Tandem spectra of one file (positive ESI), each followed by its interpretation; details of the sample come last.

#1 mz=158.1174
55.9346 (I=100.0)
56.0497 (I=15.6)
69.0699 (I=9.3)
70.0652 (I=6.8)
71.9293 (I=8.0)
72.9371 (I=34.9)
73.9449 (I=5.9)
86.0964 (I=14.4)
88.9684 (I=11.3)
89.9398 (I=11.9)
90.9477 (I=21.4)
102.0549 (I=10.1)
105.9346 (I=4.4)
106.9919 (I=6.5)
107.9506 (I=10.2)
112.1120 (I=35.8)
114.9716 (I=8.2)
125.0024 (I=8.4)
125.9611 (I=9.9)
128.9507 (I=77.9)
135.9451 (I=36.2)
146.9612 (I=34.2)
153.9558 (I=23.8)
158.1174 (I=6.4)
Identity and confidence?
Ion formula C8H16NO2+; adduct and structure open. A better scan would help confirm this. Much of the strong signal is not assigned to this ion. Elutes at 1.3 min.

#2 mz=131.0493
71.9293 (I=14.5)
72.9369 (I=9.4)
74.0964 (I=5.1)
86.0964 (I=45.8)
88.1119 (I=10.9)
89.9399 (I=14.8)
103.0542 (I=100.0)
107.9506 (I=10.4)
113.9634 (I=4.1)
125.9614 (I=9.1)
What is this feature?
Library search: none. Formula: undetermined. Precursor loses CO to 103.0542. By mass alone: 103.0542 C8H7+. Elutes at 1.5 min.

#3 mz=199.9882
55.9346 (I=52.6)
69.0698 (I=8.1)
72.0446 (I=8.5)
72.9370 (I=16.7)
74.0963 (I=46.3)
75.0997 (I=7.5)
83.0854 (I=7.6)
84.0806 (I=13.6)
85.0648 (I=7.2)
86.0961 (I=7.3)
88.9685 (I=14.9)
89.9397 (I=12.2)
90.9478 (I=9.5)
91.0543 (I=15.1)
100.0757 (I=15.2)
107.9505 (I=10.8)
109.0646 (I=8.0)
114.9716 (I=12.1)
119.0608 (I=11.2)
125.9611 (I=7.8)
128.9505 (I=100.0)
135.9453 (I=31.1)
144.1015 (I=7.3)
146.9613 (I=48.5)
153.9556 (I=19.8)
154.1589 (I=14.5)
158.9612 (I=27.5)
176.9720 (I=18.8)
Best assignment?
Reads as inorganic or metal-containing ion. Confidence 0.80. Elutes at 1.5 min.

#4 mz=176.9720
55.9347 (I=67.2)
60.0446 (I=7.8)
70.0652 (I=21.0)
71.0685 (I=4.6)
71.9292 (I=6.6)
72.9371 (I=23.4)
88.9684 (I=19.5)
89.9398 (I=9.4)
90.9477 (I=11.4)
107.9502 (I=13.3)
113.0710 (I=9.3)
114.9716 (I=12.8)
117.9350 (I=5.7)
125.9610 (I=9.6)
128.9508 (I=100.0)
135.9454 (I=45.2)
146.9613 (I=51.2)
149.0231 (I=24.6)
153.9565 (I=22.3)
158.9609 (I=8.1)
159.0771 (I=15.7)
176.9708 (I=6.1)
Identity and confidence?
Reads as inorganic or metal-containing ion. Confidence 0.80. Elutes at 1.3 min.

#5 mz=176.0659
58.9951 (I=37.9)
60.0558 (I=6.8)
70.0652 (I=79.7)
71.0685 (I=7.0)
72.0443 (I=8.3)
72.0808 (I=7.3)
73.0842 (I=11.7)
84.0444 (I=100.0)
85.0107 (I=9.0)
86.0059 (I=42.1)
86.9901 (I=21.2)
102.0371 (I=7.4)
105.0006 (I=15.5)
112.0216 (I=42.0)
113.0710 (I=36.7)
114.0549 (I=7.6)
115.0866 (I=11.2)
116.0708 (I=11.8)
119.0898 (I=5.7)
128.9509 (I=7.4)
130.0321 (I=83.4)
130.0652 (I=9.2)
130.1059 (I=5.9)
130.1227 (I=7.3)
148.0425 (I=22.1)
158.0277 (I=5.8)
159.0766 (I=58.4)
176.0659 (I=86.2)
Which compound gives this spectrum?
Ion formula probably C5H10N3O4+. May be an in-source fragment. Elutes at 1.2 min.

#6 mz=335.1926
60.0446 (I=100.0) <C2H6NO+>
70.0651 (I=5.2) <C4H8N+>
86.0599 (I=11.2) <C4H8NO+>
86.0963 (I=7.8) <C5H12N+>
87.0552 (I=5.2) <C3H7N2O+>
90.0547 (I=6.1) <C3H8NO2+>
114.0548 (I=9.7) <C5H8NO2+>
131.0821 (I=4.8) <C5H11N2O2+>
141.0661 (I=6.6) <C6H9N2O2+>
159.0760 (I=10.6) <C6H11N2O3+>
177.0870 (I=89.3) <C6H13N2O4+>
201.0869 (I=17.6) <C8H13N2O4+>
254.1122 (I=5.7) <C11H16N3O4+ (loss of C2H11NO2)>
272.1238 (I=33.8) <C11H18N3O5+ (loss of C2H9NO)>
285.8824 (I=5.1)
Identity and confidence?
Ion C13H27N4O6+, likely [M+NH4]+ of C13H23N3O6; structure open. Confidence 0.82. Elutes at 1.4 min.

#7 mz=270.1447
70.0651 (I=100.0) <C4H8N+>
116.0706 (I=5.3) <C5H10NO2+>
127.0866 (I=66.7) <C6H11N2O+>
155.0814 (I=48.3) <C7H11N2O2+>
270.1446 (I=8.7) <C12H20N3O4+ precursor>
Identity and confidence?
Likely Gly-Pro-Pro, NCC(=O)N1CCCC1C(=O)N1CCCC1C(=O)O or a close isomer (C12H19N3O4, [M+H]+). Class: Polypeptides. Confidence 0.81. Elutes at 1.2 min.
Candidates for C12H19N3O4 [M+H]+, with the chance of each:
- Gly-Pro-Pro, NCC(=O)N1CCCC1C(=O)N1CCCC1C(=O)O, p=0.81
- something else, p=0.19

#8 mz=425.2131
84.0443 (I=13.0) <C4H6NO+>
86.0963 (I=4.8) <C5H12N+>
96.0444 (I=11.0) <C5H6NO+>
98.0600 (I=8.8) <C5H8NO+>
126.0549 (I=29.6) <C6H8NO2+>
138.0549 (I=100.0) <C7H8NO2+>
144.0652 (I=23.4) <C6H10NO3+>
168.0655 (I=11.5) <C8H10NO3+>
186.0762 (I=22.2) <C8H12NO4+>
276.1075 (I=45.5) <C10H15N5NaO3+>
Identity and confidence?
Ion C16H30N6NaO6+, likely [M+Na]+ of C16H30N6O6; structure open. Another ion of the same compound would help confirm this. Confidence 0.73. Elutes at 1.1 min.

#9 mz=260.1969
72.0808 (I=5.0) <C4H10N+>
84.0808 (I=100.0) <C5H10N+>
86.0965 (I=12.6) <C5H12N+>
129.1022 (I=13.0) <C6H13N2O+>
130.0501 (I=5.9) <C5H8NO3+>
147.0764 (I=8.4) <C5H11N2O3+>
147.1128 (I=7.3) <C6H15N2O2+>
243.1701 (I=9.0) <C12H23N2O3+ (loss of NH3)>
260.1967 (I=28.3) <C12H26N3O3+ precursor>
Annotation?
Tentatively H-Lys-Leu-OH, CC(C)CC(NC(=O)C(N)CCCCN)C(=O)O or a related isomer (C12H25N3O3, [M+H]+). Confidence 0.57. Elutes at 1.1 min.
Candidates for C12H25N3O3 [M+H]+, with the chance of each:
- H-Lys-Leu-OH, CC(C)CC(NC(=O)C(N)CCCCN)C(=O)O, p=0.57
- Lysyl-Isoleucine, CCC(C)C(NC(=O)C(N)CCCCN)C(=O)O, p=0.04
- something else, p=0.39

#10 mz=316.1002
69.0697 (I=2.9) <C5H9+>
70.0652 (I=33.0) <C4H8N+>
81.0698 (I=1.8) <C6H9+>
83.0101 (I=1.7) <C2H4NaO2+>
84.0444 (I=3.1) <C4H6NO+>
84.0807 (I=4.6) <C5H10N+>
86.0963 (I=6.1) <C5H12N+>
93.0697 (I=2.1) <C7H9+>
97.0648 (I=1.7) <C6H9O+>
97.1009 (I=2.3) <C7H13+>
102.0547 (I=2.3) <C4H8NO2+>
116.0704 (I=11.7) <C5H10NO2+>
121.1010 (I=4.9) <C9H13+>
139.1117 (I=2.7) <C9H15O+>
148.0369 (I=2.4) <C6H7NNaO2+>
166.0498 (I=2.0) <C8H8NO3+>
169.1335 (I=6.7)
173.0916 (I=2.0)
197.1285 (I=4.9)
203.1278 (I=6.1) <C10H19O4+>
208.0585 (I=2.6) <C8H11NNaO4+>
226.0684 (I=15.7) <C8H13NNaO5+ (loss of C3H6O3)>
244.0794 (I=11.2) <C8H15NNaO6+ (loss of C3H4O2)>
259.1888 (I=2.5)
260.1931 (I=1.7)
287.0598 (I=1.5)
298.0893 (I=2.4) <C11H17NNaO7+ (loss of H2O)>
316.0999 (I=100.0) <C11H19NNaO8+ precursor>
What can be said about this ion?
Likely N-Acetylmuramic Acid, CC(=O)NC1C(O)OC(CO)C(O)C1OC(C)C(=O)O or a close isomer (C11H19NO8, [M+Na]+). Confidence 0.84. Elutes at 1.1 min.
Candidates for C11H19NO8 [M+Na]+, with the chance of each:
- N-Acetylmuramic Acid, CC(=O)NC1C(O)OC(CO)C(O)C1OC(C)C(=O)O, p=0.79
- something else, p=0.21

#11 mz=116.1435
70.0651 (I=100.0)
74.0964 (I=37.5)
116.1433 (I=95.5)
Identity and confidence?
Ion formula probably C7H18N+. Elutes at 1.3 min.

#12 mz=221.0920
56.0498 (I=4.0) <C3H6N+>
86.0967 (I=4.2)
94.0650 (I=4.5) <C6H8N+>
104.0528 (I=6.7)
127.0867 (I=4.3)
130.0650 (I=79.0) <C9H8N+ (loss of C2H5NO3)>
132.0441 (I=42.3) <C8H6NO+ (loss of C3H7NO2)>
133.0316 (I=7.1)
148.0756 (I=4.8) <C9H10NO+ (loss of C2H3NO2)>
150.0583 (I=25.6)
157.0759 (I=57.9) <C10H9N2+ (loss of CH2O2 + H2O)>
158.0600 (I=74.3) <C10H8NO+ (loss of CH5NO2)>
175.0865 (I=100.0) <C10H11N2O+ (loss of CH2O2)>
203.0814 (I=48.6) <C11H11N2O2+ (loss of H2O)>
204.0656 (I=6.5) <C11H10NO3+ (loss of NH3)>
221.0921 (I=18.5) <C11H13N2O3+ precursor>
What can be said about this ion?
Tentatively Oxindolylalanine, NC(CC1C(=O)Nc2ccccc21)C(=O)O (C11H12N2O3, [M+H]+). Confidence 0.62. Elutes at 1.3 min.
Candidates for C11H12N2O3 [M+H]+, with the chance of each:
- Oxindolylalanine, NC(CC1C(=O)Nc2ccccc21)C(=O)O, p=0.62
- O=C(O)C1CC2c3ccccc3NOC2N1, p=0.04
- 2-(3-amino-2-oxo-3,4-dihydro-1H-quinolin-4-yl)acetic acid, NC1C(=O)Nc2ccccc2C1CC(=O)O, p=0.04
- O=C(O)C1CC2(O)c3ccccc3NC2N1, p=0.03
- something else, p=0.27

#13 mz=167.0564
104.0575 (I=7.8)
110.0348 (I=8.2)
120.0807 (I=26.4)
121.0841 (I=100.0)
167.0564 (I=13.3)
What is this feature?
Ion formula C6H7N4O2+; adduct and structure open. A better scan would help confirm this. Much of the strong signal is not assigned to this ion. Elutes at 1.4 min.

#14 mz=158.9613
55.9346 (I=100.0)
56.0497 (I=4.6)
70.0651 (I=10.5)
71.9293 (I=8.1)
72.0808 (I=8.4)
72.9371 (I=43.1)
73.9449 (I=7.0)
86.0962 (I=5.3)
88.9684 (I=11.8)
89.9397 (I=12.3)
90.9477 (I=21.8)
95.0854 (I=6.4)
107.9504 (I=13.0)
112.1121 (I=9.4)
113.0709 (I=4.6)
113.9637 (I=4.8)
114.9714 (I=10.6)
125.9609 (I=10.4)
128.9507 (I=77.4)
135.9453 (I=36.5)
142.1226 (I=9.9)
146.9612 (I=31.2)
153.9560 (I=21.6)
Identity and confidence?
Reads as inorganic or metal-containing ion. Confidence 0.80. Elutes at 1.2 min.

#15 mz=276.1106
72.0807 (I=19.9) <C4H10N+>
74.0598 (I=4.9) <C3H8NO+>
84.0443 (I=17.5) <C4H6NO+>
86.0964 (I=19.7) <C5H12N+>
96.0443 (I=14.3) <C5H6NO+>
98.0600 (I=8.3) <C5H8NO+>
120.0650 (I=4.4) <C4H10NO3+>
126.0549 (I=31.6) <C6H8NO2+>
129.1020 (I=13.7)
138.0548 (I=100.0) <C7H8NO2+>
143.1178 (I=7.0)
144.0655 (I=21.8) <C6H10NO3+>
157.0973 (I=5.0)
159.1128 (I=6.4)
168.0653 (I=25.7) <C8H10NO3+>
186.0759 (I=14.7) <C8H12NO4+ (loss of C3H6O3)>
276.1067 (I=7.7) <C11H18NO7+ precursor>
Annotation?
Ion formula probably C11H18NO7+. Confidence 0.80. Elutes at 1.2 min.
Candidates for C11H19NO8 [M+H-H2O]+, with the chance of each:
- N-Acetylmuramic Acid, CC(=O)NC1C(O)OC(CO)C(O)C1OC(C)C(=O)O, p=0.17
- something else, p=0.83

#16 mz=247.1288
55.0544 (I=4.6) <C4H7+>
70.0651 (I=5.9) <C4H8N+>
72.0807 (I=100.0) <C4H10N+ valine immonium>
84.0443 (I=70.6) <C4H6NO+>
118.0862 (I=63.3) <C5H12NO2+ from *NC(C(=O)O)C(C)C>
130.0499 (I=11.4) <C5H8NO3+ from *C(=O)CCC(N)C(=O)O>
156.1016 (I=4.6) <C8H14NO2+ (loss of C2H5NO3)>
184.0966 (I=20.1) <C9H14NO3+ (loss of CH5NO2)>
230.1017 (I=13.2) <C10H16NO5+ (loss of NH3)>
247.1284 (I=23.6) <C10H19N2O5+ precursor>
Identity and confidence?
[M+H]+ of C10H18N2O5, probably gamma-glutamylvaline, CC(C)C(NC(=O)CCC(N)C(=O)O)C(=O)O. Confidence 0.71. Elutes at 1.3 min.
Candidates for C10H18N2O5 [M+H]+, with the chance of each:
- gamma-glutamylvaline, CC(C)C(NC(=O)CCC(N)C(=O)O)C(=O)O, p=0.71
- 2-amino-5-[[(1S)-1-carboxybutyl]amino]-5-oxopentanoic acid, CCCC(NC(=O)CCC(N)C(=O)O)C(=O)O, p=0.04
- something else, p=0.25

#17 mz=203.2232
58.0653 (I=8.8) <C3H8N+>
69.0699 (I=5.4) <C5H9+>
72.0808 (I=4.6) <C4H10N+>
84.0807 (I=24.0) <C5H10N+>
86.0963 (I=100.0) <C5H12N+>
89.9396 (I=4.3)
112.1120 (I=87.8)
128.9504 (I=4.7)
129.1385 (I=69.0) <C7H17N2+ from *CCCCNCCCN>
148.9772 (I=4.2)
157.0763 (I=6.9)
203.2232 (I=17.4) <C10H27N4+ precursor>
What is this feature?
[M+H]+ of C10H26N4, probably Spermine, NCCCNCCCCNCCCN. Confidence 0.86. Elutes at 1.4 min.
Candidates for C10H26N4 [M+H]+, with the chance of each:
- Spermine, NCCCNCCCCNCCCN, p=0.86
- something else, p=0.14

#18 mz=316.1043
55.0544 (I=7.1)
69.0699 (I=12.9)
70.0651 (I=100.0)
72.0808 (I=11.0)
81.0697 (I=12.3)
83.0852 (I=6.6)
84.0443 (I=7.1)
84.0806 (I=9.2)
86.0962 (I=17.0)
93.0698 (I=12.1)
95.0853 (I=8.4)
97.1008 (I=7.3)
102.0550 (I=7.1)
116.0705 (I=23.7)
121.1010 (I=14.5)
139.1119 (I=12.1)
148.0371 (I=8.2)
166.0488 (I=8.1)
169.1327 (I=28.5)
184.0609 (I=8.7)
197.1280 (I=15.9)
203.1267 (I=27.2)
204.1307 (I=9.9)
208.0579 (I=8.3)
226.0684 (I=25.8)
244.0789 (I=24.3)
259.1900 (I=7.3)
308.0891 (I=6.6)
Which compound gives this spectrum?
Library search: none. Formula: undetermined. By mass alone: 139.1119 C9H15O+, 121.1010 C9H13+, 116.0705 C5H10NO2+, 102.0550 C4H8NO2+, 97.1008 C7H13+, 95.0853 C7H11+, 93.0698 C7H9+, 86.0962 C5H12N+, 84.0806 C5H10N+, 84.0443 C4H6NO+, 83.0852 C6H11+, 81.0697 C6H9+, 72.0808 C4H10N+, 70.0651 C4H8N+, 69.0699 C5H9+, 55.0544 C4H7+. Elutes at 1.2 min.

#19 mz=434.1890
57.0701 (I=3.7) <C4H9+>
58.0653 (I=4.8) <C3H8N+>
70.0651 (I=6.2) <C4H8N+>
71.0857 (I=6.5) <C5H11+>
72.0807 (I=26.2) <C4H10N+>
84.0806 (I=6.7) <C5H10N+>
85.1011 (I=4.6) <C6H13+>
99.0553 (I=2.4) <C4H7N2O+>
107.9935 (I=5.4) <C2H6NS2+>
110.0962 (I=4.6) <C7H12N+>
112.0394 (I=7.4) <C5H6NO2+>
112.1120 (I=6.4) <C7H14N+>
127.0865 (I=22.7) <C6H11N2O+>
129.1388 (I=1.8) <C7H17N2+>
146.0263 (I=2.4) <C5H8NO2S+>
149.0235 (I=4.9) <C8H5O3+>
151.0863 (I=2.4) <C8H11N2O+>
159.0586 (I=5.4) <C6H11N2OS+>
169.0969 (I=20.6) <C8H13N2O2+>
183.1124 (I=2.5) <C9H15N2O2+>
201.0690 (I=16.3)
240.1703 (I=3.4) <C12H22N3O2+>
272.1419 (I=2.9) <C12H22N3O2S+>
306.1288 (I=2.4) <C12H24N3O2S2+>
323.1570 (I=2.6) <C12H27N4O2S2+>
374.1661 (I=2.1) <C15H28N5O2S2+ (loss of C2H4O2)>
416.1778 (I=2.2) <C17H30N5O3S2+ (loss of H2O)>
434.1882 (I=100.0) <C17H32N5O4S2+ precursor>
Annotation?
Ion formula probably C17H32N5O4S2+. Confidence 0.64. Elutes at 1.4 min.

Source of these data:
Source: Mus musculus
Mass spectrometer: Q Exactive
Study: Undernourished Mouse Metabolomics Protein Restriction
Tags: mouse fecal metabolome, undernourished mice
